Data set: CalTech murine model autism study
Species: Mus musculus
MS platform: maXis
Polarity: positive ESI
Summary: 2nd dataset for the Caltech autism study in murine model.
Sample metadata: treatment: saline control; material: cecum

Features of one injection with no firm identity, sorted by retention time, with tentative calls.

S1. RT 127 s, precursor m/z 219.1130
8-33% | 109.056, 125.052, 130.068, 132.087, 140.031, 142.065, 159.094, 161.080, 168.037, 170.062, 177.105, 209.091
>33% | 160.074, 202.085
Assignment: C12H15N2O2+; most likely C12H14N2O2 as [M+H]+. No structure assigned.

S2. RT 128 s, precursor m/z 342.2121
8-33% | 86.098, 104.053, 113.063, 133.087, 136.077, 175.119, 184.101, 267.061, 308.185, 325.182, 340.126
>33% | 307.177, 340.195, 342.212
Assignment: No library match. No confident formula.

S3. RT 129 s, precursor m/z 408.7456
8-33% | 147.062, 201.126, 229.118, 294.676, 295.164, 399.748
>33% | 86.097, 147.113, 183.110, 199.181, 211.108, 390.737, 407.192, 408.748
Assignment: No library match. No confident formula. Small ions: 147.113 C6H15N2O2+.

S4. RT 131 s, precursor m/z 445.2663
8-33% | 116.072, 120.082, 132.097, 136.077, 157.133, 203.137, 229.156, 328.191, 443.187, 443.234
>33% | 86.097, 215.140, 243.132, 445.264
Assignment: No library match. No confident formula. Small ions: 86.097 C5H12N+.

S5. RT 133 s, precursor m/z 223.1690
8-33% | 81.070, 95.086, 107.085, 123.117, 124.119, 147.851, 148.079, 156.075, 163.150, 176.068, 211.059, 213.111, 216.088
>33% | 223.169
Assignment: Composition C14H23O2+; not identified further.

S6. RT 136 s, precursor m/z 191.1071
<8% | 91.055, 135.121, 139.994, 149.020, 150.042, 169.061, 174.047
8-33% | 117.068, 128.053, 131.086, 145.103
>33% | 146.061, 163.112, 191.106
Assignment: Best ion formula, uncertain: C12H15O2+.

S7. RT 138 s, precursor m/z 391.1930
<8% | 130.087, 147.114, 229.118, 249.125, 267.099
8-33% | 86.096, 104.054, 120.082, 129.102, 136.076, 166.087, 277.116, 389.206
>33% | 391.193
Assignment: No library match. No confident formula. Small ions: 136.076 C8H10NO+, 86.096 C5H12N+.

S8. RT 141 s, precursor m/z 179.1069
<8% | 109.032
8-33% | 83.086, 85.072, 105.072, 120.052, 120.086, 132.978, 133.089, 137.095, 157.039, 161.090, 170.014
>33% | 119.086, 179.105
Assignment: Best ion formula, uncertain: C11H15O2+.

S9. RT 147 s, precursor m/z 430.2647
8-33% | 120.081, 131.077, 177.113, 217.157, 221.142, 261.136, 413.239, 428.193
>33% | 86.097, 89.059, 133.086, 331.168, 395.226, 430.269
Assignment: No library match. No confident formula. Precursor loses NH3 to 413.239. Small ions: 133.086 C6H13O3+, 120.081 C8H10N+.

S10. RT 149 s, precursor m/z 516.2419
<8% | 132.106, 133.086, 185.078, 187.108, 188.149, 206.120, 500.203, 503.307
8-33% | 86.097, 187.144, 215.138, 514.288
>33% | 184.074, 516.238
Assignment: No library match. No confident formula. Small ions: 133.086 C6H13O3+, 86.097 C5H12N+.

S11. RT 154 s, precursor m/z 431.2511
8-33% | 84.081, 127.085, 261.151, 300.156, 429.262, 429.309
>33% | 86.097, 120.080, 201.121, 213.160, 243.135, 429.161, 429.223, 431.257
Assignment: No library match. No confident formula. Small ions: 86.097 C5H12N+.

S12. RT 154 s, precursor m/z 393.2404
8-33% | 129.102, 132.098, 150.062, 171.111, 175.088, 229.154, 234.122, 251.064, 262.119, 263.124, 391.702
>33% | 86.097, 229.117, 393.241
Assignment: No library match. No confident formula. Small ions: 129.102 C6H13N2O+, 86.097 C5H12N+.

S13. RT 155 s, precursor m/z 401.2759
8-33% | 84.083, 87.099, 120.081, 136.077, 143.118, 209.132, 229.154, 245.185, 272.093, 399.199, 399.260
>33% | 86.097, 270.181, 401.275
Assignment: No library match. No confident formula. Small ions: 143.118 C7H15N2O+, 120.081 C8H10N+.

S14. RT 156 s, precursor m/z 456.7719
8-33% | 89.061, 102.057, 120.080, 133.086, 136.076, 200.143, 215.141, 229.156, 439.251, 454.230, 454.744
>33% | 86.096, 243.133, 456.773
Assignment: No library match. No confident formula. Small ions: 136.076 C8H10NO+, 133.086 C6H13O3+, 86.096 C5H12N+.

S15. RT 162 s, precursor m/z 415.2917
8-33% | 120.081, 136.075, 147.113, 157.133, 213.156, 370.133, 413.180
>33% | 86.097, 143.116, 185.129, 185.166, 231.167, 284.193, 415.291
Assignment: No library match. No confident formula. Small ions: 120.081 C8H10N+, 86.097 C5H12N+.

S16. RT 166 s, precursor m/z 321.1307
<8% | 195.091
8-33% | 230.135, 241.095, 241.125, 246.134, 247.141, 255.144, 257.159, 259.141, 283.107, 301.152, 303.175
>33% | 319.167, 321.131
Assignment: Best ion formula, uncertain: C15H22NaO6+. Another ion of the same compound would help confirm this. Much of the strong signal is not assigned to this ion.

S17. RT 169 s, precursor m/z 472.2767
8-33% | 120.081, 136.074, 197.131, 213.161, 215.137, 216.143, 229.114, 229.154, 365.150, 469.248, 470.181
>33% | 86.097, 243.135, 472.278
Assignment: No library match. No confident formula. Small ions: 120.081 C8H10N+, 86.097 C5H12N+.

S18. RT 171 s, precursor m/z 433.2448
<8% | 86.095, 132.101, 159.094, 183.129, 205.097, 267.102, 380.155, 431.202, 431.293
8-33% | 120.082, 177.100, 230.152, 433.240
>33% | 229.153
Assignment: Best ion formula, uncertain: C22H33N4O5+.

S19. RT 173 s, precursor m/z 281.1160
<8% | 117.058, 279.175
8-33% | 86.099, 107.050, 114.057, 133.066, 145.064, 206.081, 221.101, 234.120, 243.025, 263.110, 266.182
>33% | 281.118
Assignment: Best ion formula, uncertain: C18H17O3+. A better scan would help confirm this.

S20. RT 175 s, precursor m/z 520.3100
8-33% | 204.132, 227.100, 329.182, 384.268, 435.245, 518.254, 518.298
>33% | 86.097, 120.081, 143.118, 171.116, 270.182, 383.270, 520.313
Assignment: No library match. No confident formula. Small ions: 143.118 C7H15N2O+, 86.097 C5H12N+.

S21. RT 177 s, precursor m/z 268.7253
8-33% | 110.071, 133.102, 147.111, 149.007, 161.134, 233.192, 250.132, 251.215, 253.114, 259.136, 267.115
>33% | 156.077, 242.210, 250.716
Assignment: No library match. No confident formula. Precursor loses H2O to 250.716.

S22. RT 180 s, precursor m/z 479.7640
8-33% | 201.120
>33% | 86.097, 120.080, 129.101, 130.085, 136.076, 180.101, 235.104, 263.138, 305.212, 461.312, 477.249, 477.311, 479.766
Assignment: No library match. No confident formula. Small ions: 136.076 C8H10NO+.

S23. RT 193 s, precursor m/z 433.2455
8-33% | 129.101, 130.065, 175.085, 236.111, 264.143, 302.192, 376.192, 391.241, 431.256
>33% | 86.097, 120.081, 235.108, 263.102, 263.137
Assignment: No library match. No confident formula. Small ions: 130.065 C9H8N+, 120.081 C8H10N+, 86.097 C5H12N+.

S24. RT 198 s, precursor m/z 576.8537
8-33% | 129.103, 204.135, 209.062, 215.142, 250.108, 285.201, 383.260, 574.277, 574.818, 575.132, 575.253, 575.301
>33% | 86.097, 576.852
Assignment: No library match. No confident formula.

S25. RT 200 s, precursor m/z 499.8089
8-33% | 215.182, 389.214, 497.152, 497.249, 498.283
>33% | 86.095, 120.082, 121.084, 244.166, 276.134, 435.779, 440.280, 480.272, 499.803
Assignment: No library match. No confident formula.

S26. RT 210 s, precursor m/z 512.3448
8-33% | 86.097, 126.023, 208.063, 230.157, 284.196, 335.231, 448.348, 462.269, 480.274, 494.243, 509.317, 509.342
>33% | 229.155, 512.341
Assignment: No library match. No confident formula.

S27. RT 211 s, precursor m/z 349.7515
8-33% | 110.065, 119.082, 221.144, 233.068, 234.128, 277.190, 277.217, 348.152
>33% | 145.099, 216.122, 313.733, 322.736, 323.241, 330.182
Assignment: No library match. No confident formula. Small ions: 119.082 C4H11N2O2+.

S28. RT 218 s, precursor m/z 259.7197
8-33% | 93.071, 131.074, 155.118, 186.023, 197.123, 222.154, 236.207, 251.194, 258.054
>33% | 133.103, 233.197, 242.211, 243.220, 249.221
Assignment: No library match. No confident formula.

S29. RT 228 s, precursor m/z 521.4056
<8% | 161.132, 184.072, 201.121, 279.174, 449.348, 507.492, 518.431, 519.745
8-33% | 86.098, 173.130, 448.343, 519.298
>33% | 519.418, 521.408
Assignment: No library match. No confident formula. Small ions: 161.132 C12H17+.
